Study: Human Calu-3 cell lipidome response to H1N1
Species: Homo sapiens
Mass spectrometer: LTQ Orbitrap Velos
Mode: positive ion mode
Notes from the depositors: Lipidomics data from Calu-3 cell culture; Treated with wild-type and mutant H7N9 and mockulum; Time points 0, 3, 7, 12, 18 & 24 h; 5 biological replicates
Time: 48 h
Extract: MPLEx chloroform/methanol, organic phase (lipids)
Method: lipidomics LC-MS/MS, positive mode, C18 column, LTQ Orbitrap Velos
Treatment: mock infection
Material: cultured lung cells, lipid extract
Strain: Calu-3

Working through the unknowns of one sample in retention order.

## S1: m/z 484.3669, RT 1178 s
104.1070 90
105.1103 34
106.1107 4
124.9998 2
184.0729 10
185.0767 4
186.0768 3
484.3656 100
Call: Probably LPC O-16:0, C24H52NO6P, as [M+H]+. The selected precursor is its M+2 isotope peak. Estimated probability 0.81.

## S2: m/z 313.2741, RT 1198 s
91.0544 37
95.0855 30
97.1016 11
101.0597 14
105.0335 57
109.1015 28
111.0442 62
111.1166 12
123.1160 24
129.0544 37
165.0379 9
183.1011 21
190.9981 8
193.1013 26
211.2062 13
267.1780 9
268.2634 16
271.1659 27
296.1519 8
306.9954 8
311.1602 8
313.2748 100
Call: Tentatively the lipid MG 16:0 (C19H38O4, [M+H-H2O]+). This scan alone may not settle the call. Estimated probability 0.68.
Peak formulas, by exact mass: 313.2748 = C19H37O3+ precursor; 211.2062 = C14H27O+; 129.0544 = C6H9O3+; 123.1160 = C9H15+; 111.1166 = C8H15+; 111.0442 = C6H7O2+; 109.1015 = C8H13+; 101.0597 = C5H9O2+; 97.1016 = C7H13+; 95.0855 = C7H11+; 91.0544 = C7H7+

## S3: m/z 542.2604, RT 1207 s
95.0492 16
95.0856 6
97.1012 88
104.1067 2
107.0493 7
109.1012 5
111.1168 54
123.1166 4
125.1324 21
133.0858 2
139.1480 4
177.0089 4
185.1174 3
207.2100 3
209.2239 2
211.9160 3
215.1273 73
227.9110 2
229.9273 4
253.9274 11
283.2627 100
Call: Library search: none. Tentative formulas, best first: C26H40NO11+ (83% of fragment height). The first would be C26H36O11 as [M+NH4]+. If C26H40NO11+: fragment formulas: 283.2627 C18H35O2+, 215.1273 C11H19O4+, 125.1324 C9H17+, 111.1168 C8H15+, 109.1012 C8H13+, 107.0493 C7H7O+, 97.1012 C7H13+, 95.0856 C7H11+, 95.0492 C6H7O+.

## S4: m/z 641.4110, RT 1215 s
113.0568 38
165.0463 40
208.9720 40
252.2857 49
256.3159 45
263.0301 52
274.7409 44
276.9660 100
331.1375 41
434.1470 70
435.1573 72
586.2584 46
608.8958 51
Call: Best ion formula, uncertain: C31H61O13+. Another ion of the same compound would help confirm this.

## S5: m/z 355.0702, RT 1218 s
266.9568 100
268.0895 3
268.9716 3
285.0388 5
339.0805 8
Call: Likely siloxane background ion. This scan alone may not settle the call. Estimated probability 0.93.

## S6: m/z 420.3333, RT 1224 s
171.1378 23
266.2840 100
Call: Best ion formula, uncertain: C22H46NO6+. Estimated probability 0.65.
Peak formulas, by exact mass: 266.2840 = C18H36N+; 171.1378 = C10H19O2+

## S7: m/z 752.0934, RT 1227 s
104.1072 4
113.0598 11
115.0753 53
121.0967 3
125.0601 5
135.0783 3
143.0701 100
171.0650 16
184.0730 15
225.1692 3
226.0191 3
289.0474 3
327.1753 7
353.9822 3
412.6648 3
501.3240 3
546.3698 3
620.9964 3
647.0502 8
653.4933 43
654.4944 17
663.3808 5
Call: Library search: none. Formula: undetermined. By mass alone: 143.0701 C7H11O3+, 125.0601 C7H9O2+, 115.0753 C6H11O2+, 113.0598 C6H9O2+.

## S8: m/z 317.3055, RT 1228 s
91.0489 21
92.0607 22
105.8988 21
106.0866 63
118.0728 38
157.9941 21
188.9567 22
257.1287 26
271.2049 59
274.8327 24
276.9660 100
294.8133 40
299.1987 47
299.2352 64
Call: Best ion formula, uncertain: C19H41O3+. The call may need more than this one scan.
